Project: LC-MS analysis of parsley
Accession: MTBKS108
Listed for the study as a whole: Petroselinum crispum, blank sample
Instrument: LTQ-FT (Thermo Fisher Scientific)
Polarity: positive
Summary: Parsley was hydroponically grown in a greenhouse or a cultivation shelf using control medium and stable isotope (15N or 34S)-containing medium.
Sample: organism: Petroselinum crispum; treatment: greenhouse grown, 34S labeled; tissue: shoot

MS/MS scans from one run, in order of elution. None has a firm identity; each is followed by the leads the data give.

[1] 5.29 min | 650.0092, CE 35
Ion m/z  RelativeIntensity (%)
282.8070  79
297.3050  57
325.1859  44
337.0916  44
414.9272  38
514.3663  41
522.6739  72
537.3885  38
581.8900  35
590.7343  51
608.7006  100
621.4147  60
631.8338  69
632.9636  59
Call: Likely inorganic or metal-containing ion. (p = 0.65) The spectrum may be mixed.

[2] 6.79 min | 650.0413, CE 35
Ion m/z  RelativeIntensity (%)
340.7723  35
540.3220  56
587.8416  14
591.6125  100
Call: Likely inorganic or metal-containing ion. (p = 0.65)

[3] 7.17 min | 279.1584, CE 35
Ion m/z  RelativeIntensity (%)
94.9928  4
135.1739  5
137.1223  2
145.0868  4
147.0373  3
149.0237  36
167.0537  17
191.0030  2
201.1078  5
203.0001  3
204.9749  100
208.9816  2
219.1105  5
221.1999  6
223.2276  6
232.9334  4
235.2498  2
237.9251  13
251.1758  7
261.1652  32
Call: Ion formula probably C16H23O4+. Much of the strong signal is not assigned to this ion.

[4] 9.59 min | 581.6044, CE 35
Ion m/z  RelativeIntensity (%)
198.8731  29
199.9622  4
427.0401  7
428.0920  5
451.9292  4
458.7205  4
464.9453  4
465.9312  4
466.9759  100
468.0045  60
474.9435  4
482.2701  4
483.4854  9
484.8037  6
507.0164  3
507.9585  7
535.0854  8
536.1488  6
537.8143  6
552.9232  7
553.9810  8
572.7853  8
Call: Likely inorganic or metal-containing ion. (p = 0.65)

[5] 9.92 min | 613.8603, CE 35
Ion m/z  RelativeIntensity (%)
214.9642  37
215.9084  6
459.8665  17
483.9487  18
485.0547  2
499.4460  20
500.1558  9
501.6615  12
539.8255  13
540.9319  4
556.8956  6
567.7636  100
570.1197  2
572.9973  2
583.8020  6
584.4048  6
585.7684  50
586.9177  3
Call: Likely inorganic or metal-containing ion. (p = 0.65) The spectrum may be mixed.

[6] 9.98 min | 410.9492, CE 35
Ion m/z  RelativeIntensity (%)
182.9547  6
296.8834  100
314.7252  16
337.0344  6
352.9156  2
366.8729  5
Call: Likely inorganic or metal-containing ion. (p = 0.65)

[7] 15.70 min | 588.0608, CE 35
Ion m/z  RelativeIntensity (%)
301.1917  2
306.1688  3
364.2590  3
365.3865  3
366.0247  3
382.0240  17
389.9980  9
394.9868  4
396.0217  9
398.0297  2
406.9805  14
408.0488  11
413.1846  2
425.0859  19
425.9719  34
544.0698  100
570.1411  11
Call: Mass differences fit CO2 to 544.0698.

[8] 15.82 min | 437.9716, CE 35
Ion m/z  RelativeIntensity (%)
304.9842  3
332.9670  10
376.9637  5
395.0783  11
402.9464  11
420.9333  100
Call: Likely inorganic or metal-containing ion. (p = 0.65)

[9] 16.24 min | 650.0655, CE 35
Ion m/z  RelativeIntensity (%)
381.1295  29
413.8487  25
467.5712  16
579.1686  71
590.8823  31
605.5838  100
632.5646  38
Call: Likely inorganic or metal-containing ion. (p = 0.65)

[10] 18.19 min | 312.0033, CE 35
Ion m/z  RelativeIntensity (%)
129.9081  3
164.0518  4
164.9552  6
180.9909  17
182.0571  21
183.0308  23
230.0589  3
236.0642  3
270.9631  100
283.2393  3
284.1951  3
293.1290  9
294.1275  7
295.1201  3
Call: Tentative formulas, best first: C14H6ClF3NO2+, score 0.15.

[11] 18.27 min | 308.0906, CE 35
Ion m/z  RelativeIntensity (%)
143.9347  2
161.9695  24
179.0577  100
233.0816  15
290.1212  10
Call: Tentative formulas, best first: C18H14NO4+, score 0.18.

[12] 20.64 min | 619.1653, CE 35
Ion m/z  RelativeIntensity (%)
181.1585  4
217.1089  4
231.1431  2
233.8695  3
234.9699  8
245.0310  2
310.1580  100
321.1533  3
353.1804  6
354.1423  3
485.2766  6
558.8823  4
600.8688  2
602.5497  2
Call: Tentative formulas, best first: C21H37N2O15P2+, score 0.09.

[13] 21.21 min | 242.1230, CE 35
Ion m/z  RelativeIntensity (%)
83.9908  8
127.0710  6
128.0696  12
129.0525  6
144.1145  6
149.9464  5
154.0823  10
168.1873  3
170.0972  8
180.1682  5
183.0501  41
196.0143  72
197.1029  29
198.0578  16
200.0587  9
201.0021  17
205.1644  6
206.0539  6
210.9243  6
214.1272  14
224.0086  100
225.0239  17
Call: Mass differences fit CO to 214.1272, C3H9N to 183.0501.

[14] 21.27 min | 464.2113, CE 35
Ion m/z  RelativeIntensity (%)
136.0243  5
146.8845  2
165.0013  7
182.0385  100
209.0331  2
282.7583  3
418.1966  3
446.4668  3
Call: Unassigned.

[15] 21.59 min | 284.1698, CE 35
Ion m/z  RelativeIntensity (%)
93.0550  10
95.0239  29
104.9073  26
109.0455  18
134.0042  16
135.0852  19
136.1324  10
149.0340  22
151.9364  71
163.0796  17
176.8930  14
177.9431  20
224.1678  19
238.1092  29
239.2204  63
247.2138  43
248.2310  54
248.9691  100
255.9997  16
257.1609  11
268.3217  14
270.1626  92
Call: Not annotated.
